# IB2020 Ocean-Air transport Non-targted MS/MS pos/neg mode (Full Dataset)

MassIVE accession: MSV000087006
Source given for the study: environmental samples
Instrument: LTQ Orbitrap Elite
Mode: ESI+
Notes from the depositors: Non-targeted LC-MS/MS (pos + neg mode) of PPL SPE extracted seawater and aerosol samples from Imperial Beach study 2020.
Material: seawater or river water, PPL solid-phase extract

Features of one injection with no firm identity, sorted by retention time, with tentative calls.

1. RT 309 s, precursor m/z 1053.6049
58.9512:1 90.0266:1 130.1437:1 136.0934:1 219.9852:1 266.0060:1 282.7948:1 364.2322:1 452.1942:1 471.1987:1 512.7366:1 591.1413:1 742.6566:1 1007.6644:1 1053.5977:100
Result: Best ion formula, uncertain: C46H94NaO24+. Another ion of the same compound would help confirm this.

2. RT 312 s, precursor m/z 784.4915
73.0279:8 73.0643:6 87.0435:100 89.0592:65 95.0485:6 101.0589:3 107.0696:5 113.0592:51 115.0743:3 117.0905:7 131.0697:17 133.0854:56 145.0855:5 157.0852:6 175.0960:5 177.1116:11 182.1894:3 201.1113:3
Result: [M+NH4]+ of C34H70O18; best candidate, uncertain: HO-PEG17-OH, OCCOCCOCCOCCOCCOCCOCCOCCOCCOCCOCCOCCOCCOCCOCCOCCOCCO. Estimated probability 0.57.
Peak formulas, by exact mass: 177.1116 C8H17O4+; 175.0960 C8H15O4+; 157.0852 C8H13O3+; 145.0855 C7H13O3+; 133.0854 C6H13O3+; 131.0697 C6H11O3+; 117.0905 C6H13O2+; 113.0592 C6H9O2+; 107.0696 C4H11O3+; 95.0485 C6H7O+; 89.0592 C4H9O2+; 87.0435 C4H7O2+; 73.0643 C4H9O+; 73.0279 C3H5O2+
Possible structures for C34H70O18 [M+NH4]+ (probability): HO-PEG17-OH, OCCOCCOCCOCCOCCOCCOCCOCCOCCOCCOCCOCCOCCOCCOCCOCCOCCO: 57%; none of these: 43%

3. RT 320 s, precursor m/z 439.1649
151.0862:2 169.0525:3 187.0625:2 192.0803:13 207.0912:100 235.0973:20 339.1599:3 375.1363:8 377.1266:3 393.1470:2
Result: Tentatively CC(O)CCc1nc(Cl)c(CO)n1Cc1ccc(-c2ccccc2-c2nn[nH]n2)cc1 or a related isomer (C22H23ClN6O2, [M+H]+). Estimated probability 0.52.
Peak formulas, by exact mass: 235.0973 C14H11N4+; 207.0912 C14H11N2+; 192.0803 C14H10N+
Possible structures for C22H23ClN6O2 [M+H]+ (probability): CC(O)CCc1nc(Cl)c(CO)n1Cc1ccc(-c2ccccc2-c2nn[nH]n2)cc1: 41%; CCCC(O)c1nc(Cl)c(CO)n1Cc1ccc(-c2ccccc2-c2nn[nH]n2)cc1: 6%; none of these: 53%

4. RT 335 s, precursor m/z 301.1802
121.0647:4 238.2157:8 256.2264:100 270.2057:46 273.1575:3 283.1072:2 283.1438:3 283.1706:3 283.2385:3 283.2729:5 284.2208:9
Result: Composition C19H25O3+; not identified further. A better scan would help confirm this.

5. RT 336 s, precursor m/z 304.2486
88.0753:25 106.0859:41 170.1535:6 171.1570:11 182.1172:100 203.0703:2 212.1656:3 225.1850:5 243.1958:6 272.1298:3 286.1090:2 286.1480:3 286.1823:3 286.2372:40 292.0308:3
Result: Best ion formula, uncertain: C16H34NO4+.

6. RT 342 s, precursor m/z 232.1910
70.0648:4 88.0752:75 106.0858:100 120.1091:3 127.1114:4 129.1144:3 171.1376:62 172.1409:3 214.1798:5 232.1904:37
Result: [M+H]+ of C12H25NO3, probably N,N-bis(2-hydroxyethyl)octanamide, CCCCCCCC(=O)N(CCO)CCO. Likely class: Fatty Acyls. Estimated probability 0.78.
Peak formulas, by exact mass: 232.1904 C12H26NO3+ (precursor); 214.1798 C12H24NO2+ (H2O lost); 171.1376 C10H19O2+ (C2H7NO lost); 106.0858 C4H12NO2+ (piece *N(CCO)CCO); 88.0752 C4H10NO+
Possible structures for C12H25NO3 [M+H]+ (probability): N,N-bis(2-hydroxyethyl)octanamide, CCCCCCCC(=O)N(CCO)CCO: 78%; none of these: 22%

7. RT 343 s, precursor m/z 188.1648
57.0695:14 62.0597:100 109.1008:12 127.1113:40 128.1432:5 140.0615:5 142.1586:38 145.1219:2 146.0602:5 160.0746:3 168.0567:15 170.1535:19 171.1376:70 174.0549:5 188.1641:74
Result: [M+H]+ of C10H21NO2; best candidate, uncertain: NAE 8:0, CCCCCCCC(=O)NCCO. Estimated probability 0.53.
Peak formulas, by exact mass: 188.1641 C10H22NO2+ (precursor); 171.1376 C10H19O2+ (NH3 lost); 170.1535 C10H20NO+ (H2O lost); 142.1586 C9H20N+ (CH2O2 lost); 128.1432 C8H18N+ (C2H4O2 lost); 127.1113 C8H15O+ (C2H7NO lost); 109.1008 C8H13+ (C2H9NO2 lost); 62.0597 C2H8NO+; 57.0695 C4H9+
Possible structures for C10H21NO2 [M+H]+ (probability): NAE 8:0, CCCCCCCC(=O)NCCO: 53%; 2-aminoethyl octanoate, CCCCCCCC(=O)OCCN (in silico): 3%; none of these: 44%

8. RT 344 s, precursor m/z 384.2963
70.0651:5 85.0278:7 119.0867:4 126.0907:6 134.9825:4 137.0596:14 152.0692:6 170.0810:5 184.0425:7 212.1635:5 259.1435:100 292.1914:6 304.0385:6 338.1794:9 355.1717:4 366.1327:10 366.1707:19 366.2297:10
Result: Fragments with one fitting formula: 137.0596 C8H9O2+, 126.0907 C7H12NO+, 85.0278 C4H5O2+.

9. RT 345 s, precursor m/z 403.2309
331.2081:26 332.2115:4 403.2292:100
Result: Likely formula C18H36O8 ([M+Na]+, ion C18H36NaO8+). Estimated probability 0.85.
Peak formulas, by exact mass: 403.2292 C18H36NaO8+ (precursor); 331.2081 C15H32NaO6+ (C3H4O2 lost)
Possible structures for C18H36O8 [M+Na]+ (probability): CC(O)COC(C)COC(C)COC(C)COC(C)COCCC(=O)O: 30%; CCC(C)COCCOCCOCCOCCOCCOCCC(=O)O: 12%; CC(O)COC(C)COC(C)COC(C)COC(C)COC(C)C(=O)O (in silico): 3%; none of these: 55%

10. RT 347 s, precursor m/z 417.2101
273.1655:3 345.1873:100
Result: Candidate ion formulas, none certain: C24H33O4S+ 0.67. If right, neutral C24H32O4S, [M+H]+.

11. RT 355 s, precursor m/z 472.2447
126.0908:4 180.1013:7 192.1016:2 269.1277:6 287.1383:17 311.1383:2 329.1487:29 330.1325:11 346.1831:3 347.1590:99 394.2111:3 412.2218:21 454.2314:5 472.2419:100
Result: Likely formula C25H33N3O6 ([M+H]+, ion C25H34N3O6+). Likely class: Tetrapyrroles and derivatives. Estimated probability 0.87.
Peak formulas, by exact mass: 472.2419 C25H34N3O6+ (precursor); 454.2314 C25H32N3O5+ (H2O lost); 412.2218 C23H30N3O4+ (C2H4O2 lost); 347.1590 C18H23N2O5+; 330.1325 C18H20NO5+; 329.1487 C18H21N2O4+; 287.1383 C16H19N2O3+; 269.1277 C16H17N2O2+; 180.1013 C10H14NO2+; 126.0908 C7H12NO+

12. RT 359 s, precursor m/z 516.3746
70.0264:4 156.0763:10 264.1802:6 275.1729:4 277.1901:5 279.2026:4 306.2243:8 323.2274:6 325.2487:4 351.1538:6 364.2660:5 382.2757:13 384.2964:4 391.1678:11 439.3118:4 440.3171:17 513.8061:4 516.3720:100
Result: Composition C24H54NO10+; not identified further. A better scan would help confirm this.

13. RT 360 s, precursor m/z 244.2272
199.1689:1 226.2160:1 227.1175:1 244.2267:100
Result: Likely formula C14H29NO2 ([M+H]+, ion C14H30NO2+). Estimated probability 0.75.
Peak formulas, by exact mass: 244.2267 C14H30NO2+ (precursor); 226.2160 C14H28NO+ (H2O lost); 199.1689 C12H23O2+ (C2H7N lost)

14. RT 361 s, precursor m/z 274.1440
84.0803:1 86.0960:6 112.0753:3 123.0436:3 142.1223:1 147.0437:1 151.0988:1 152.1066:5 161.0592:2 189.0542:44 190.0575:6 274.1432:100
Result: [M+H]+ of C16H19NO3; best candidate, uncertain: O=C(C=CC=Cc1ccc(O)c(O)c1)N1CCCCC1. Estimated probability 0.66.
Peak formulas, by exact mass: 274.1432 C16H20NO3+ (precursor); 189.0542 C11H9O3+ (C5H11N lost); 161.0592 C10H9O2+; 152.1066 C9H14NO+; 123.0436 C7H7O2+; 112.0753 C6H10NO+; 86.0960 C5H12N+
Possible structures for C16H19NO3 [M+H]+ (probability): O=C(C=CC=Cc1ccc(O)c(O)c1)N1CCCCC1: 66%; none of these: 34%

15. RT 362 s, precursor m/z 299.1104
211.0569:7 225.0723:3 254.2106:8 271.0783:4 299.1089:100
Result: Composition C12H20NaO7+; not identified further. Likely class: Carboxylic acids and derivatives. Estimated probability 1.00.
Peak formulas, by exact mass: 299.1089 C12H20NaO7+ (precursor); 271.0783 C10H16NaO7+ (C2H4 lost); 225.0723 C9H14NaO5+ (C3H6O2 lost); 211.0569 C8H12NaO5+ (C4H8O2 lost)

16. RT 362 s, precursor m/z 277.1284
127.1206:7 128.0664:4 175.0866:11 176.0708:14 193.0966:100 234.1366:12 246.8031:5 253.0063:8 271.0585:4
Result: Best ion formula, uncertain: C12H21O7+. A better scan would help confirm this.

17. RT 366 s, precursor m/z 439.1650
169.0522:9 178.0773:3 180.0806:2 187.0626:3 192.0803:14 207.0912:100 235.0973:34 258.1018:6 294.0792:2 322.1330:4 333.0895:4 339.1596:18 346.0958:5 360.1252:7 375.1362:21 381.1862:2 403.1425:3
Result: Likely formula C22H23ClN6O2 ([M+H]+, ion C22H24ClN6O2+). Likely class: Azoles. Estimated probability 0.99.
Peak formulas, by exact mass: 258.1018 C17H12N3+; 235.0973 C14H11N4+; 207.0912 C14H11N2+; 192.0803 C14H10N+; 169.0522 C8H10ClN2+
Possible structures for C22H23ClN6O2 [M+H]+ (probability): CCCC(O)c1nc(Cl)c(CO)n1Cc1ccc(-c2ccccc2-c2nn[nH]n2)cc1: 16%; CC(O)CCc1nc(Cl)c(CO)n1Cc1ccc(-c2ccccc2-c2nn[nH]n2)cc1: 14%; none of these: 70%

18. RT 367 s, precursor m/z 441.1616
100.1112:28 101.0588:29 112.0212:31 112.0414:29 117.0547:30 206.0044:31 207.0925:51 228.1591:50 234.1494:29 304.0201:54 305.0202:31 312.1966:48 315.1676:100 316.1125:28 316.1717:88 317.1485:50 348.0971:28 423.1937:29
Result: Precursor loses C12H20O10 to 117.0547. Fragments with one fitting formula: 117.0547 C5H9O3+, 100.1112 C6H14N+.

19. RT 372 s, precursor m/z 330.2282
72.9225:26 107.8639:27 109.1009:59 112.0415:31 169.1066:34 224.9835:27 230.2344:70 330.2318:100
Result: Composition C17H32NO5+; not identified further. A better scan would help confirm this.

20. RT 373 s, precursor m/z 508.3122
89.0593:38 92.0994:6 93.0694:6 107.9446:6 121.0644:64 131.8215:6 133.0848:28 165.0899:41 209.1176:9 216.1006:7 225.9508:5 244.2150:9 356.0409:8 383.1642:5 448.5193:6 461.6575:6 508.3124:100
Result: [M+NH4]+ of C24H42O10, probably OCCOCCOCCOCCOCCOCCOCCOCCOCCOc1ccccc1. Likely class: Phenol ethers. Estimated probability 0.73.
Peak formulas, by exact mass: 508.3124 C24H46NO10+ (precursor); 216.1006 C13H14NO2+; 165.0899 C10H13O2+ (piece *CCOCCOc1ccccc1); 133.0848 C6H13O3+ (piece *CCOCCOCCO); 121.0644 C8H9O+ (piece *CCOc1ccccc1); 93.0694 C7H9+; 89.0593 C4H9O2+ (piece *CCOCCO)
Possible structures for C24H42O10 [M+NH4]+ (probability): OCCOCCOCCOCCOCCOCCOCCOCCOCCOc1ccccc1: 73%; none of these: 27%

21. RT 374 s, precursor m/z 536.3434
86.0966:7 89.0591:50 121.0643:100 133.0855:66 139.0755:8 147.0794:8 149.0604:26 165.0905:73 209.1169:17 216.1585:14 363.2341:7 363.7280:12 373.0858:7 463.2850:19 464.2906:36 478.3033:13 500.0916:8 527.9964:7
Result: Best ion formula, uncertain: C26H50NO10+. Estimated probability 0.70.
Peak formulas, by exact mass: 216.1585 C11H22NO3+; 209.1169 C12H17O3+; 165.0905 C10H13O2+; 147.0794 C10H11O+; 139.0755 C8H11O2+; 133.0855 C6H13O3+; 121.0643 C8H9O+; 89.0591 C4H9O2+; 86.0966 C5H12N+

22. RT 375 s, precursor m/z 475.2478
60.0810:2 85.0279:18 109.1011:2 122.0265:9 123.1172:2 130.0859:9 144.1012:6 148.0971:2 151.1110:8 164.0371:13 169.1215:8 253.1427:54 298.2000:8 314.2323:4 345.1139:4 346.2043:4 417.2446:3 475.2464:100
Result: Candidate ion formulas, none certain: C22H39N2O7S+ 0.56. If C22H39N2O7S+: fragments: 346.2043 C17H32NO4S+, 314.2323 C17H32NO4+, 298.2000 C16H28NO4+, 253.1427 C14H21O4+, 169.1215 C10H17O2+, 164.0371 C5H10NO3S+, 151.1110 C10H15O+, 144.1012 C7H14NO2+, 130.0859 C6H12NO2+, 122.0265 C3H8NO2S+, 85.0279 C4H5O2+.

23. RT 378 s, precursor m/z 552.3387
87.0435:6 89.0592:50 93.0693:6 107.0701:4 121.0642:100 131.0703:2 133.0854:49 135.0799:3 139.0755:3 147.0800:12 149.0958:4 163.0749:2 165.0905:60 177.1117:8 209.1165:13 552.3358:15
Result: [M+NH4]+ of C26H46O11, probably OCCOCCOCCOCCOCCOCCOCCOCCOCCOCCOc1ccccc1. Likely class: Phenol ethers. Estimated probability 0.74.
Peak formulas, by exact mass: 552.3358 C26H50NO11+ (precursor); 209.1165 C12H17O3+ (piece *CCOCCOCCOc1ccccc1); 177.1117 C8H17O4+ (piece *CCOCCOCCOCCO); 165.0905 C10H13O2+ (piece *CCOCCOc1ccccc1); 149.0958 C10H13O+; 147.0800 C10H11O+; 133.0854 C6H13O3+ (piece *CCOCCOCCO); 121.0642 C8H9O+ (piece *CCOc1ccccc1); 107.0701 C4H11O3+ (piece *OCCOCCO); 93.0693 C7H9+; 89.0592 C4H9O2+ (piece *CCOCCO); 87.0435 C4H7O2+
Possible structures for C26H46O11 [M+NH4]+ (probability): OCCOCCOCCOCCOCCOCCOCCOCCOCCOCCOc1ccccc1: 74%; none of these: 26%

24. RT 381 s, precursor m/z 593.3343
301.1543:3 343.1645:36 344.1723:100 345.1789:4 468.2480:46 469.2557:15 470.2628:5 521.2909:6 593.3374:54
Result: Candidate ion formulas, none certain: C33H45N4O6+ 0.10.

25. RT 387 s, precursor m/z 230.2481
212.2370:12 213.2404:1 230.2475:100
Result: Likely formula C14H31NO ([M+H]+, ion C14H32NO+). Estimated probability 0.97.
Peak formulas, by exact mass: 230.2475 C14H32NO+ (precursor); 212.2370 C14H30N+ (H2O lost)
